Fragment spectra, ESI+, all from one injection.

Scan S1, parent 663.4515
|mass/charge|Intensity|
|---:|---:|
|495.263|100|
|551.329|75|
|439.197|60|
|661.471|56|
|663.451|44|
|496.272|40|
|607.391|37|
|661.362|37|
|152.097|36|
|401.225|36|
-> [M+H]+ of C42H63O4P; best candidate, uncertain: Tris(2,4-di-tert-butylphenyl)phosphate, CC(C)(C)c1ccc(OP(=O)(Oc2ccc(C(C)(C)C)cc2C(C)(C)C)Oc2ccc(C(C)(C)C)cc2C(C)(C)C)c(C(C)(C)C)c1. tR 8.0 min.

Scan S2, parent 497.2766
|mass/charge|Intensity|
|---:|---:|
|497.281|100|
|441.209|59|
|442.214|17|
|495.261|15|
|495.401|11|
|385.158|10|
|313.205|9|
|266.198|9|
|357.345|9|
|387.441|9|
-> Ion formula probably C28H43NaO4P+. Another ion of the same compound would help confirm this. tR 7.6 min.

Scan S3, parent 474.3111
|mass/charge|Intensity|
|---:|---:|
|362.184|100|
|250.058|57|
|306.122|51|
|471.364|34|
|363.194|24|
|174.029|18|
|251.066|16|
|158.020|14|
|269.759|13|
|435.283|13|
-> Ion formula probably C28H45NO3P+. This scan alone may not settle the call. tR 7.4 min.

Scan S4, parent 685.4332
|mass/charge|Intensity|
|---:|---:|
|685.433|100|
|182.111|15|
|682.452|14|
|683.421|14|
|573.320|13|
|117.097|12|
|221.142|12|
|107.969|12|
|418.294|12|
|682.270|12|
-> Ion formula probably C42H63NaO4P+. Another ion of the same compound would help confirm this. tR 7.5 min.

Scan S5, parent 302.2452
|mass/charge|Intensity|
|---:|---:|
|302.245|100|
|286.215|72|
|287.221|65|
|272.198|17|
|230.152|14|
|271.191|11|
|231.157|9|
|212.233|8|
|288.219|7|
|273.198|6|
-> Ion formula probably C20H32NO+. tR 7.6 min.
Fragment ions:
  230.152 C15H20NO+ loss of C5H12
  272.198 C18H26NO+ loss of C2H6
  286.215 C19H28NO+ loss of CH4
  302.245 precursor

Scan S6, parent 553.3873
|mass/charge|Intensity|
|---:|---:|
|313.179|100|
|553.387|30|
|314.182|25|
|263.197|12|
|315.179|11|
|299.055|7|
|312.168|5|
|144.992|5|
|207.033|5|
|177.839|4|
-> [M+Na]+ of C33H54O5; a weak lead is vitamin e succinate, Cc1c(C)c2c(c(C)c1OC(=O)CCC(=O)O)CCC(C)(CCCC(C)CCCC(C)CCCC(C)C)O2 or something close to it. tR 7.3 min.
Ranked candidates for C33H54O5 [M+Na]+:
  0.58 vitamin e succinate, Cc1c(C)c2c(c(C)c1OC(=O)CCC(=O)O)CCC(C)(CCCC(C)CCCC(C)CCCC(C)C)O2
  0.42 something else

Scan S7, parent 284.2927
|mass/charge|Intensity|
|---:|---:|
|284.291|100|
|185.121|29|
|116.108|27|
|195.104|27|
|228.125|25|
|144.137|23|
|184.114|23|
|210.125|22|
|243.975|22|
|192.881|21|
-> Ion formula probably C18H38NO+. This scan alone may not settle the call. Some main peaks are unassigned, so the spectrum may be mixed. tR 7.6 min.

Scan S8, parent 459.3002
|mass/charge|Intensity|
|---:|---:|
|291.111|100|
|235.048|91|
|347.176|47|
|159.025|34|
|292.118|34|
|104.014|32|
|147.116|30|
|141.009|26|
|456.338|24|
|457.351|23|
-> Composition C28H44O3P+; not identified further. This scan alone may not settle the call. Some main peaks are unassigned, so the spectrum may be mixed. tR 8.2 min.

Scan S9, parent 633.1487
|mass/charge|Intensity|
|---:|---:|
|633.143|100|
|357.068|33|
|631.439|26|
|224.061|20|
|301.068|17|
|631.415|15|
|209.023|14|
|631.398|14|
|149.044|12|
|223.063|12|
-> [M+Na]+ of C27H30O16; a weak lead is Luteolin 3',4'-di-O-beta-D-glucopyranoside, O=c1cc(-c2ccc(OC3OC(CO)C(O)C(O)C3O)c(OC3OC(CO)C(O)C(O)C3O)c2)oc2cc(O)cc(O)c12 or something close to it. Another ion of the same compound would help confirm this. tR 7.8 min.
Fragment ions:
  149.044 C5H9O5+
  357.068 C11H17O13+
  633.143 precursor

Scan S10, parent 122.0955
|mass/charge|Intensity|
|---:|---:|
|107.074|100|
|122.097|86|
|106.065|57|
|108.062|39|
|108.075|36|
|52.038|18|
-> [M+H]+ of C8H11N; best candidate, uncertain: N,N-Dimethylaniline, CN(C)c1ccccc1. Likely class: Pyridines and derivatives. tR 8.0 min.
Ranked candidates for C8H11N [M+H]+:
  0.56 N,N-Dimethylaniline, CN(C)c1ccccc1
  0.05 2,4,6-Trimethylpyridine, Cc1cc(C)nc(C)c1
  0.39 something else
Fragment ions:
  106.065 C7H8N+ loss of CH4
  122.097 precursor

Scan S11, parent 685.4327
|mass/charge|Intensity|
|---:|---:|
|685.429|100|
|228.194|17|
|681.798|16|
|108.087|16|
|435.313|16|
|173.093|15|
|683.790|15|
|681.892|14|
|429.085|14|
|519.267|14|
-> Ion formula probably C42H63NaO4P+. Another ion of the same compound would help confirm this. tR 7.8 min.

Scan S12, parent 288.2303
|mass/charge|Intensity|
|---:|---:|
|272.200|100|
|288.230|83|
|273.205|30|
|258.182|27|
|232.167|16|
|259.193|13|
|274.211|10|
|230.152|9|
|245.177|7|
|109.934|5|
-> Ion formula probably C19H30NO+. This scan alone may not settle the call. tR 7.3 min.
Fragment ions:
  230.152 C15H20NO+ loss of C4H10
  232.167 C15H22NO+ loss of C4H8
  258.182 C17H24NO+ loss of C2H6
  272.200 C18H26NO+ loss of CH4
  288.230 precursor

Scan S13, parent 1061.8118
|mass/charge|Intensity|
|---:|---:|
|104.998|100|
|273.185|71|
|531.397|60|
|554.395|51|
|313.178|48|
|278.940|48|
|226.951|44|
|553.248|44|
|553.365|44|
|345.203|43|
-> Ion formula probably C60H117O10S2+. Another ion of the same compound would help confirm this. Some main peaks are unassigned, so the spectrum may be mixed. tR 7.3 min.

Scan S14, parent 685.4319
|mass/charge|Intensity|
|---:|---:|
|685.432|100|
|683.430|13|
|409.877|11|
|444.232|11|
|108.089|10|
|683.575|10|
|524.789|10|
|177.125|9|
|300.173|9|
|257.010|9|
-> Ion formula probably C42H63NaO4P+. Another ion of the same compound would help confirm this. tR 7.4 min.

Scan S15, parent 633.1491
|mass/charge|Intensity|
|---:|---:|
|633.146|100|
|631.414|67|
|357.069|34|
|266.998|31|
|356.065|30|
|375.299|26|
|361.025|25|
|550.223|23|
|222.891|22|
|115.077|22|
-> Ion formula probably C27H30NaO16+. Another ion of the same compound would help confirm this. tR 7.8 min.

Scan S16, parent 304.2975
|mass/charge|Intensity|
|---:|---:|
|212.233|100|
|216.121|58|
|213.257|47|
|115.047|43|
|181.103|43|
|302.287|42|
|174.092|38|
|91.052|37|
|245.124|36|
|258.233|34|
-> Ion formula probably C21H38N+. Some main peaks are unassigned, so the spectrum may be mixed. tR 7.3 min.

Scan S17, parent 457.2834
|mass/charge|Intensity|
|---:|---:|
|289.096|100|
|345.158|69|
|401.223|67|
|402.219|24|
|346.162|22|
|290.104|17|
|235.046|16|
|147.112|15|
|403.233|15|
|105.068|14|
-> Ion formula probably C28H42O3P+. Another ion of the same compound would help confirm this. tR 7.6 min.
Fragment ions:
  105.068 C8H9+
  289.096 C16H18O3P+
  345.158 C20H26O3P+
  401.223 C24H34O3P+ loss of C4H8

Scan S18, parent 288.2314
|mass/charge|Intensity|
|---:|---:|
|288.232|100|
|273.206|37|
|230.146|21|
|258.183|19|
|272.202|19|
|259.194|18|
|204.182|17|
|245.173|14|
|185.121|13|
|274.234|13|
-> Ion formula probably C19H30NO+. tR 7.3 min.

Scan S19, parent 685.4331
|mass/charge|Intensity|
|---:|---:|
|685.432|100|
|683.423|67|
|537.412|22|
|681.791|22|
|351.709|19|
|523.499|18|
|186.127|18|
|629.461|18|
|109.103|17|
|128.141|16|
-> Ion formula probably C42H63NaO4P+. Another ion of the same compound would help confirm this. tR 8.1 min.

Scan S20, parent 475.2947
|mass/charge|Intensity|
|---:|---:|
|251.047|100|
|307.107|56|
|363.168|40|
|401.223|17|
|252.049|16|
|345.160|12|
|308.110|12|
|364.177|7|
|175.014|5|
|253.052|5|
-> [M+H]+ of C28H43O4P; best candidate, uncertain: bis(2,4-ditert-butylphenyl) hydrogen phosphate, CC(C)(C)c1ccc(OP(=O)(O)Oc2ccc(C(C)(C)C)cc2C(C)(C)C)c(C(C)(C)C)c1. Likely class: Organic phosphoric acids and derivatives. tR 7.6 min.
Ranked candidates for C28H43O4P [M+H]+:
  0.67 bis(2,4-ditert-butylphenyl) hydrogen phosphate, CC(C)(C)c1ccc(OP(=O)(O)Oc2ccc(C(C)(C)C)cc2C(C)(C)C)c(C(C)(C)C)c1
  0.33 something else
Fragment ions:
  175.014 C6H8O4P+
  307.107 C16H20O4P+
  345.160 C20H26O3P+
  363.168 C20H28O4P+
  401.223 C24H34O3P+ loss of C4H10O

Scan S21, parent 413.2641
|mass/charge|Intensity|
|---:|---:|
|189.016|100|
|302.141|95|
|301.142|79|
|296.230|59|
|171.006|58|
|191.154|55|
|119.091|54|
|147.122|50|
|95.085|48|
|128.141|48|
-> Ion formula probably C24H38NaO4+. This scan alone may not settle the call. Some main peaks are unassigned, so the spectrum may be mixed. tR 8.0 min.

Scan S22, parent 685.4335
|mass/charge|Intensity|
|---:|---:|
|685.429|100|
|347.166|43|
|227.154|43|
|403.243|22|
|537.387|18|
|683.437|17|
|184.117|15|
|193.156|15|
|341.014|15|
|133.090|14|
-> Ion formula probably C42H63NaO4P+. Another ion of the same compound would help confirm this. tR 8.1 min.

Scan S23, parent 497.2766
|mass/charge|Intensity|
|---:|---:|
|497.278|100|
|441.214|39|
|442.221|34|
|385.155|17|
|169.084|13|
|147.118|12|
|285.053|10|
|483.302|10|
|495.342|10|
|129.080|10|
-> Ion formula probably C28H43NaO4P+. Another ion of the same compound would help confirm this. tR 7.6 min.

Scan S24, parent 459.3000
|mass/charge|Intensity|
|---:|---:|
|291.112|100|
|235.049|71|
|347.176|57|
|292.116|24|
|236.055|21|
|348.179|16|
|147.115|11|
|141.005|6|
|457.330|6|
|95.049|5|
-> C28H44O3P+; most likely C28H43O3P as [M+H]+. No structure assigned. Likely class: Benzene and substituted derivatives. tR 8.1 min.
Ranked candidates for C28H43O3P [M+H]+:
  0.49 bis(2,4-ditert-butylphenyl) hydrogen phosphite, CC(C)(C)c1ccc(OP(O)Oc2ccc(C(C)(C)C)cc2C(C)(C)C)c(C(C)(C)C)c1
  0.03 bis(3,5-ditert-butylphenyl) hydrogen phosphite, CC(C)(C)c1cc(OP(O)Oc2cc(C(C)(C)C)cc(C(C)(C)C)c2)cc(C(C)(C)C)c1
  0.03 bis(3,4-ditert-butylphenyl) hydrogen phosphite, CC(C)(C)c1ccc(OP(O)Oc2ccc(C(C)(C)C)c(C(C)(C)C)c2)cc1C(C)(C)C
  0.45 something else
Fragment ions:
  147.115 C11H15+
  235.049 C12H12O3P+
  291.112 C16H20O3P+
  347.176 C20H28O3P+

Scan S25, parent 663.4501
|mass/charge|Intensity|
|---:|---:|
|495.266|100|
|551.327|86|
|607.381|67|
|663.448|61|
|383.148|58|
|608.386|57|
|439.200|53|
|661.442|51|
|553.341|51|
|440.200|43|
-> Ion formula probably C42H64O4P+. tR 8.0 min.

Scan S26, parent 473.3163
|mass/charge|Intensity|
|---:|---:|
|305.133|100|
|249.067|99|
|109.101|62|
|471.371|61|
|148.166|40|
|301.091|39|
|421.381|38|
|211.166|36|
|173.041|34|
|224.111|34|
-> Ion formula probably C29H46O3P+. This scan alone may not settle the call. Some main peaks are unassigned, so the spectrum may be mixed. tR 8.1 min.

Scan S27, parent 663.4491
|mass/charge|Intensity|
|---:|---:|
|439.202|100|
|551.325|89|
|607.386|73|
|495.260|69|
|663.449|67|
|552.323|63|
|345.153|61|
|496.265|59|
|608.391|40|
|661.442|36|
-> Composition C42H64O4P+; not identified further. tR 8.1 min.

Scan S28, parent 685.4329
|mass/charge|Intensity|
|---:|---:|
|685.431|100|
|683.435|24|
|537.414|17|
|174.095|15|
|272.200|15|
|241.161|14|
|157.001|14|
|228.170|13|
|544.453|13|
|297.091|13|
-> Ion formula probably C42H63NaO4P+. Another ion of the same compound would help confirm this. tR 8.1 min.

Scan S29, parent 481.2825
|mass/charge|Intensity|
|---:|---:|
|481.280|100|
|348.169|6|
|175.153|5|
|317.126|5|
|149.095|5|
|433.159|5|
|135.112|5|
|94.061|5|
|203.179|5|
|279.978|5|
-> Composition C28H43NaO3P+; not identified further. Another ion of the same compound would help confirm this. tR 8.2 min.

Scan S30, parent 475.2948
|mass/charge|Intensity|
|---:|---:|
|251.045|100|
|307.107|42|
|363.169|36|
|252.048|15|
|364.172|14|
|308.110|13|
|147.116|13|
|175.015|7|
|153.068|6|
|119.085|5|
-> C28H44O4P+; most likely C28H43O4P as [M+H]+. No structure assigned. Likely class: Organic phosphoric acids and derivatives. tR 7.6 min.
Ranked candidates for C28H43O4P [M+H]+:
  0.30 bis(2,4-ditert-butylphenyl) hydrogen phosphate, CC(C)(C)c1ccc(OP(=O)(O)Oc2ccc(C(C)(C)C)cc2C(C)(C)C)c(C(C)(C)C)c1
  0.07 bis(2,6-ditert-butylphenyl) hydrogen phosphate, CC(C)(C)c1cccc(C(C)(C)C)c1OP(=O)(O)Oc1c(C(C)(C)C)cccc1C(C)(C)C
  0.04 CC(C)(C)CC(C)(C)c1ccc(OP(=O)(O)Oc2ccc(C(C)(C)CC(C)(C)C)cc2)cc1
  0.03 bis(3,5-ditert-butylphenyl) hydrogen phosphate, CC(C)(C)c1cc(OP(=O)(O)Oc2cc(C(C)(C)C)cc(C(C)(C)C)c2)cc(C(C)(C)C)c1
  0.56 something else
Fragment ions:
  119.085 C9H11+
  147.116 C11H15+
  175.015 C6H8O4P+
  251.045 C12H12O4P+
  307.107 C16H20O4P+
  363.169 C20H28O4P+

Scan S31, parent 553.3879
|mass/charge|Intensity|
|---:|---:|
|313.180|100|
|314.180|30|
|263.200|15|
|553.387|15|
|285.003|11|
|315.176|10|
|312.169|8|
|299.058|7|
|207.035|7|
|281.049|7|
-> [M+Na]+ of C33H54O5; a weak lead is vitamin e succinate, Cc1c(C)c2c(c(C)c1OC(=O)CCC(=O)O)CCC(C)(CCCC(C)CCCC(C)CCCC(C)C)O2 or something close to it. This scan alone may not settle the call. tR 7.3 min.
Ranked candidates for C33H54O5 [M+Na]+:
  0.54 vitamin e succinate, Cc1c(C)c2c(c(C)c1OC(=O)CCC(=O)O)CCC(C)(CCCC(C)CCCC(C)CCCC(C)C)O2
  0.46 something else

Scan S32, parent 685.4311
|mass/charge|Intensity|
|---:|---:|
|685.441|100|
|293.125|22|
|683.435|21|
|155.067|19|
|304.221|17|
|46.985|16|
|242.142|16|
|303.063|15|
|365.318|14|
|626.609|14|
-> Ion formula probably C42H63NaO4P+. Another ion of the same compound would help confirm this. tR 7.5 min.

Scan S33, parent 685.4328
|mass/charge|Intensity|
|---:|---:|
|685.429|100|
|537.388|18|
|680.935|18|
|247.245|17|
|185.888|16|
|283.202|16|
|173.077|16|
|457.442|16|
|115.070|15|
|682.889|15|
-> Ion formula probably C42H63NaO4P+. Another ion of the same compound would help confirm this. tR 7.8 min.

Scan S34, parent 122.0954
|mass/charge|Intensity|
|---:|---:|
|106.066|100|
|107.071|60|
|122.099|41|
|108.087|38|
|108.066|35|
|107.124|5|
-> [M+H]+ of C8H11N; best candidate, uncertain: N,N-Dimethylaniline, CN(C)c1ccccc1. tR 7.5 min.
Ranked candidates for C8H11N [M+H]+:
  0.65 N,N-Dimethylaniline, CN(C)c1ccccc1
  0.35 something else
Fragment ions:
  106.066 C7H8N+ loss of CH4

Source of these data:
Mass spectrometer: maXis
Sample: run type: standard; extract: methanol; dose: 10 µM
Project: NIH Pharmacologically Active Library
